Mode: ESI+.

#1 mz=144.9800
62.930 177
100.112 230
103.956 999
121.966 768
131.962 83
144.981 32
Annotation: Likely inorganic or metal-containing ion. Confidence 0.80. Retention 721 s.

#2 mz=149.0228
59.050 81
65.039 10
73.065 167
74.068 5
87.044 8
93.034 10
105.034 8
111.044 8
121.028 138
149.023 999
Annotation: Ion formula C8H5O3+; adduct and structure open. Possibly formed in the source. Retention 723 s.

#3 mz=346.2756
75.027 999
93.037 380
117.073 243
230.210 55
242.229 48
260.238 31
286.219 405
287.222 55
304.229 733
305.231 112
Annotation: Neutral losses: C3H6 to 304.229. Candidate ion formulas, none certain: C19H40NO2S+ 0.19. Retention 724 s.

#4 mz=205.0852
57.070 145 C4H9+ loss of C8H4O3
87.044 137 C4H7O2+ loss of C8H6O
149.023 999 C8H5O3+ loss of C4H8
Annotation: Tentatively Monobutyl phthalate, CCCCOC(=O)c1ccccc1C(=O)O (C12H14O4, [M+H-H2O]+). Confidence 0.66. Retention 726 s.
Chance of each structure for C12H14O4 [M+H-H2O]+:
Monobutyl phthalate, CCCCOC(=O)c1ccccc1C(=O)O 66%
other 34%

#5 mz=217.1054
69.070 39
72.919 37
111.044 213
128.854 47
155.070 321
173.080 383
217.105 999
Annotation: Candidate ion formulas, none certain: C10H17O5+ 0.48. Retention 729 s.

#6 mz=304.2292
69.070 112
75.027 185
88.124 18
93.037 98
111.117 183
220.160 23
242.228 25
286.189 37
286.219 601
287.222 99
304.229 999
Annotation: Neutral losses: H2O to 286.219. Low-mass fragments fit 111.117 C8H15+, 69.070 C5H9+. Candidate ion formulas, none certain: C16H34NO2S+ 0.45. Retention 730 s.

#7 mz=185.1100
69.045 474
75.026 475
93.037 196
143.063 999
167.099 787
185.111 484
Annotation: Neutral losses: H2O to 167.099, C3H6 to 143.063. Low-mass fragments fit 69.045 C3H5N2+. Retention 731 s.

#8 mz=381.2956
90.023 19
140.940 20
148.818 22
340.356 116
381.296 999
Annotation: Ion formula C21H42NaO4+; adduct and structure open. This ion alone may not settle the call. Retention 733 s.

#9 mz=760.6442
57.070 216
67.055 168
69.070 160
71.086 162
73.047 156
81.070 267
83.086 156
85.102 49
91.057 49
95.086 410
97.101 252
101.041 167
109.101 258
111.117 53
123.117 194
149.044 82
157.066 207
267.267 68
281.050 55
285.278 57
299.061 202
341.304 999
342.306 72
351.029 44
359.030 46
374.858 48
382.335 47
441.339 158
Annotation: Low-mass fragments fit 123.117 C9H15+, 111.117 C8H15+, 109.101 C8H13+, 97.101 C7H13+, 95.086 C7H11+, 83.086 C6H11+, 81.070 C6H9+, 71.086 C5H11+, 69.070 C5H9+, 67.055 C5H7+, 57.070 C4H9+. Retention 733 s.

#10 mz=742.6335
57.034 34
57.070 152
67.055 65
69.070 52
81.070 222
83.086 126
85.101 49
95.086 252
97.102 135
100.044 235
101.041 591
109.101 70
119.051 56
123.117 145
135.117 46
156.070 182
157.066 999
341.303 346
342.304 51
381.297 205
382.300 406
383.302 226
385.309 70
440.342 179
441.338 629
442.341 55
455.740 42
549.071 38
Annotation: Low-mass fragments fit 123.117 C9H15+, 109.101 C8H13+, 97.102 C7H13+, 95.086 C7H11+, 83.086 C6H11+, 81.070 C6H9+, 69.070 C5H9+, 67.055 C5H7+, 57.070 C4H9+. Retention 733 s.

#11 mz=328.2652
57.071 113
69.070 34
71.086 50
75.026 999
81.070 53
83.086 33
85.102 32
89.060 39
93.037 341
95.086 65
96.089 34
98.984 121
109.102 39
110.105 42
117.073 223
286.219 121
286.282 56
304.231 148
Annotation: Neutral losses: C3H6 to 286.219. Low-mass fragments fit 95.086 C7H11+, 81.070 C6H9+, 71.086 C5H11+, 57.071 C4H9+. Candidate ion formulas, none certain: C19H38NOS+ 0.13. Retention 736 s.

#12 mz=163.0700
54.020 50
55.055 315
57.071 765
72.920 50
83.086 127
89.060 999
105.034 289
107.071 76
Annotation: Low-mass fragments fit 107.071 C4H11O3+, 89.060 C4H9O2+. Possible markers: 89.060 (polyethylene glycol unit). Candidate ion formulas, none certain: C5H11N2O4+ 0.41. Retention 739 s.

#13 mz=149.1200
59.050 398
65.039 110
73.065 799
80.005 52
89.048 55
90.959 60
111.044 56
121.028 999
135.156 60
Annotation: No annotation. Retention 740 s.

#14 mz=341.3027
53.966 20
55.055 99 C4H7+
57.034 123 C3H5O+
57.071 616 C4H9+
67.055 229 C5H7+
69.070 215 C5H9+
71.086 525 C5H11+
81.070 348 C6H9+
83.086 188 C6H11+
85.101 290 C6H13+
89.060 48
95.086 565 C7H11+
97.101 169 C7H13+
103.075 48 C5H11O2+
109.101 299 C8H13+
111.117 39 C8H15+
120.117 20
121.101 23
123.117 133 C9H15+
137.132 36 C10H17+
175.173 27
238.857 24
242.955 24
264.733 22
275.263 23
285.279 102 C18H37O2+ loss of C3H4O
310.669 26
341.303 999 C21H41O3+ precursor
Annotation: Probably MG 18:0, C21H42O4, as [M+H-H2O]+. Confidence 0.81. Retention 742 s.

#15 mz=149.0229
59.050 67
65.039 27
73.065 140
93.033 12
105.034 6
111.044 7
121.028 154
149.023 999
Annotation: Ion formula C8H5O3+; adduct and structure open. Retention 744 s.

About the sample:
Organisms in the study include: Bacteria, Fungi
Instrument: Q Exactive Plus
Material: building material coupon swab
Setting: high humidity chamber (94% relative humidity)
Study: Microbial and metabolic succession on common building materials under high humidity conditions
Tags: metabolomics, built environment
Repository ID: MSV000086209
